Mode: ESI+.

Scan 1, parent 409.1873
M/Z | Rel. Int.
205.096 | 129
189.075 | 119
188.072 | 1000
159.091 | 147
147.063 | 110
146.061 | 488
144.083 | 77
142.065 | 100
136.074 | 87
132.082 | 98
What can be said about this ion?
The ion is C22H25N4O4+. (p = 1.00). It comes off at 1.1 min.
Annotated peaks: 205.096: C11H13N2O2+ | 188.072: C11H10NO2+ | 159.091: C10H11N2+ | 146.061: C9H8NO+ | 142.065: C10H8N+ | 132.082: C9H10N+
Structure candidates, most likely first: Tryptophan, NC(Cc1c[nH]c2ccccc12)C(=O)O as [2M+H]+: 30% | NC(Cc1ccccc1)C(=O)NCC(=O)NC(Cc1c[nH]c2ccccc12)C(=O)O as [M+H]+: 8% | NCC(=O)NC(Cc1ccccc1)C(=O)NC(Cc1c[nH]c2ccccc12)C(=O)O as [M+H]+: 7% | 2-amino-3-(1H-indol-5-yl)propanoic acid, NC(Cc1ccc2[nH]ccc2c1)C(=O)O as [2M+H]+: 4% | something else: 51%

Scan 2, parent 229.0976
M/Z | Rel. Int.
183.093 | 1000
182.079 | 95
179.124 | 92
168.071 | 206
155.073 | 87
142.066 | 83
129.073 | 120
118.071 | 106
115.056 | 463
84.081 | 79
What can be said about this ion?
C13H13N2O2+; most likely C13H12N2O2 as [M+H]+. No structure assigned. (p = 0.87). It comes off at 3.1 min.
Annotated peaks: 183.093: C12H11N2+ | 142.066: C10H8N+ | 115.056: C9H7+

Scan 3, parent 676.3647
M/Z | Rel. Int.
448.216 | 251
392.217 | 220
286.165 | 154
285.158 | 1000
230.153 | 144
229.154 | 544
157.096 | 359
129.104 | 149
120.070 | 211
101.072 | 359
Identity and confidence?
Low-mass fragments fit 101.072 C4H9N2O+. No formula scored well. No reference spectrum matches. It comes off at 3.7 min.

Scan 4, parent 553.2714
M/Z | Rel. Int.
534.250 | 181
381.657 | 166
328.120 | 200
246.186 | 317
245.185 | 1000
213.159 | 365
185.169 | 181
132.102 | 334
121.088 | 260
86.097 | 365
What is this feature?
Low-mass fragments fit 86.097 C5H12N+. Possible markers: 86.097 (leucine or isoleucine immonium). No formula scored well. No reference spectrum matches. It comes off at 3.9 min.

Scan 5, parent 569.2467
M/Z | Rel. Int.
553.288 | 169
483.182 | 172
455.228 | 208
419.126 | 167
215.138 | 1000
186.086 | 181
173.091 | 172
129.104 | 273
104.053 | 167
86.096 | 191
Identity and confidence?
Low-mass fragments fit 129.104 C6H13N2O+, 86.096 C5H12N+. Possible markers: 86.096 (leucine or isoleucine immonium). No formula scored well. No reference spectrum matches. It comes off at 4.2 min.

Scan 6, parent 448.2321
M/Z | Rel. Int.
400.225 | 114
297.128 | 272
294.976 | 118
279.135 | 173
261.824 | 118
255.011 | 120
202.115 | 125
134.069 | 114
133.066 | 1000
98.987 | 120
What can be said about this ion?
Best ion formula, uncertain: C24H34NO7+. This ion alone may not settle the call. Some main peaks are unassigned, so the spectrum may be mixed. It comes off at 5.8 min.

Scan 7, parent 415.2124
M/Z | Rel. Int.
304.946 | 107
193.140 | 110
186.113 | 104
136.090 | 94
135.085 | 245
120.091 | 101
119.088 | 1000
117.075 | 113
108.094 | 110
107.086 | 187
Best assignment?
The ion is C24H31O6+. This scan alone may not settle the call. Some main peaks are unassigned, so the spectrum may be mixed. It comes off at 6.1 min.

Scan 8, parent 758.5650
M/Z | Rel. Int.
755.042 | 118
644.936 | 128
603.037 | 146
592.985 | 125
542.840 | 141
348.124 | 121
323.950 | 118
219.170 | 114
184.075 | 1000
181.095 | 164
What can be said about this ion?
Best ion formula, uncertain: C42H81NO8P+. It comes off at 6.3 min.

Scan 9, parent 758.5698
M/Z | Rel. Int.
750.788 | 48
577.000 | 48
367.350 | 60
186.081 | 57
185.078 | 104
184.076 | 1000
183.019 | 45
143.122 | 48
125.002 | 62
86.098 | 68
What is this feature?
Probably PC 34:2, C42H80NO8P, as [M+H]+. (p = 0.74). It comes off at 7.0 min.
Annotated peaks: 184.076: C12H10NO+

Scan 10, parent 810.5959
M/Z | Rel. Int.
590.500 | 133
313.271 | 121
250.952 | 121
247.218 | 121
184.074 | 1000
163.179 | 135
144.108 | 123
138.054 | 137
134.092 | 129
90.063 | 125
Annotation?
Tentatively the lipid PC 38:4 (C46H84NO8P, [M+H]+). It comes off at 7.2 min.

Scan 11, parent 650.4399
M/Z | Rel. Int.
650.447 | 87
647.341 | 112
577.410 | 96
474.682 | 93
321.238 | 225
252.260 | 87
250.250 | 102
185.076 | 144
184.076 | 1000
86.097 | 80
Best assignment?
Probably PC 25:1;O, C33H64NO9P, as [M+H]+. (p = 0.74). It comes off at 7.8 min.
Annotated peaks: 184.076: C12H10NO+ | 86.097: C5H12N+

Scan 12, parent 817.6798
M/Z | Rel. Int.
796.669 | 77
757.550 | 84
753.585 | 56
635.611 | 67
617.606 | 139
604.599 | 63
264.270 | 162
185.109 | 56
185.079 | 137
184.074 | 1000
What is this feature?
Best ion formula, uncertain: C46H94N2O7P+. (p = 0.69). It comes off at 9.7 min.
Annotated peaks: 617.606: C45H77+ | 264.270: C18H34N+

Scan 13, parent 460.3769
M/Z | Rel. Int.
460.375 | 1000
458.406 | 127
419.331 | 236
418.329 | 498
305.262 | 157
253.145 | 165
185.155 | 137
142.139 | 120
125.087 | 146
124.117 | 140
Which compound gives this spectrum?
The ion is C27H51NNaO3+. This ion alone may not settle the call. It comes off at 10.0 min.

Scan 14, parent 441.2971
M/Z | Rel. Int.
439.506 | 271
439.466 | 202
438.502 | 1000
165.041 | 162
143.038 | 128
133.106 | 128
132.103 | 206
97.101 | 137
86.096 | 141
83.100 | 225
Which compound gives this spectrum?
Low-mass fragments fit 132.103 C6H14NO2+, 97.101 C7H13+, 86.096 C5H12N+. No formula scored well. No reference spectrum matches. It comes off at 10.1 min.

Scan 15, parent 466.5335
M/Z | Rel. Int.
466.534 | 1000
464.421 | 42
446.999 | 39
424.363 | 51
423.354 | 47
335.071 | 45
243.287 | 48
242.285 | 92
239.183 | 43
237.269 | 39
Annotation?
Best ion formula, uncertain: C32H68N+. It comes off at 10.4 min.

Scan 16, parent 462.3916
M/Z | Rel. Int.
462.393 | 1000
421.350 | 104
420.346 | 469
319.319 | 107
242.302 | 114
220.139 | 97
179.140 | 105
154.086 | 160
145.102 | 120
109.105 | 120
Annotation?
Best ion formula, uncertain: C27H53NNaO3+. This ion alone may not settle the call. It comes off at 10.5 min.

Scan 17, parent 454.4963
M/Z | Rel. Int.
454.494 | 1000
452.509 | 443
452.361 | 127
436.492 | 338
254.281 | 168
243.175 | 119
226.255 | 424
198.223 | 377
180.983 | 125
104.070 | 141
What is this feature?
Low-mass fragments fit 104.070 C4H10NO2+. No formula scored well. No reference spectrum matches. It comes off at 10.5 min.

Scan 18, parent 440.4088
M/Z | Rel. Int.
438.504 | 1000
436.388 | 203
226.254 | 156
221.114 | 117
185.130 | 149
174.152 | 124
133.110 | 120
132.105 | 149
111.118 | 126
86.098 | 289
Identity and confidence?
Best ion formula, uncertain: C27H54NO3+. Some main peaks are unassigned, so the spectrum may be mixed. It comes off at 10.6 min.

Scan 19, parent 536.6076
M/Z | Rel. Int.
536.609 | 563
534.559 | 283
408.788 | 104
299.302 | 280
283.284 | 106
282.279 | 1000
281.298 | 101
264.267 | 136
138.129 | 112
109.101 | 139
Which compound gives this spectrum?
Low-mass fragments fit 138.129 C9H16N+, 109.101 C8H13+. No formula scored well. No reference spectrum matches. It comes off at 11.2 min.

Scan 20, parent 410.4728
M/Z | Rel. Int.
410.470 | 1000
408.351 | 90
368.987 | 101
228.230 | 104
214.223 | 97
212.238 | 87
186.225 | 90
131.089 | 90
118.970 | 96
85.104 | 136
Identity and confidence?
Best ion formula, uncertain: C28H60N+. This scan alone may not settle the call. It comes off at 11.2 min.

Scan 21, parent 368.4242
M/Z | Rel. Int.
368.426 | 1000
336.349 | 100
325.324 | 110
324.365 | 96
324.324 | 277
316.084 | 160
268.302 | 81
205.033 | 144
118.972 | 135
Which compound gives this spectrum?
Best ion formula, uncertain: C25H54N+. It comes off at 12.3 min.

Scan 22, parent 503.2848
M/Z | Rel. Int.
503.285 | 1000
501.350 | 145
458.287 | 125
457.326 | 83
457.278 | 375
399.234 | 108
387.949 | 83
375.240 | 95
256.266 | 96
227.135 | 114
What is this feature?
Precursor loses CH2O2 to 457.278. No formula scored well. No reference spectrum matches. It comes off at 12.9 min.

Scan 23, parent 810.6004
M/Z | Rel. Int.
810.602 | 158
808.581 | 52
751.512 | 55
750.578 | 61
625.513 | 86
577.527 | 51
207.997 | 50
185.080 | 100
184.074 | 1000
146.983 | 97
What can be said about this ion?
C46H85NO8P+; most likely C46H84NO8P as [M+H]+. No structure assigned. Class: Glycerophospholipids. (p = 0.92). It comes off at 13.3 min.
Annotated peaks: 810.602: C46H85NO8P+ (precursor) | 750.578: C44H81NO6P+ | 625.513: C34H74O7P+ | 577.527: C34H74O4P+ | 146.983: C4H4O4P+

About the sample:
Species named by the depositors: Homo sapiens
Instrument: maXis
Study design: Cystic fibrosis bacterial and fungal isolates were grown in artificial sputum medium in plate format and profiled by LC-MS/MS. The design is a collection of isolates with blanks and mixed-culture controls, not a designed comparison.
Preparation in this study: Isolates cultured in artificial sputum medium in multiwell plates, extracted and analysed by LC-MS/MS on a maXis qTOF.
Sample: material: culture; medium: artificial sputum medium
Study: CF Strains ASM Media
Repository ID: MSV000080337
